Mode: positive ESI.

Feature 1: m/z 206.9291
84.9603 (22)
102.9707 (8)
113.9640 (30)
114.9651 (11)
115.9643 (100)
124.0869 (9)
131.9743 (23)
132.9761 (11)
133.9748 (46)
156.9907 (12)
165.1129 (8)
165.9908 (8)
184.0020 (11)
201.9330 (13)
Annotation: Likely inorganic or metal-containing ion. Elutes at 725 s.

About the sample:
Source: Rattus norvegicus
MS platform: Q Exactive
This injection: latitude and longitude as deposited: 42.06 N, 87.67 W; time: time point 3; extract: methanol-water methanol-water (1:1); treatment: control diet; strain: Sprague Dawley; method: C18 reverse phase, positive mode, Q Exactive; sleep: ad libitum; material: feces
Project: ONR Primary - Stool and Plasma
Repository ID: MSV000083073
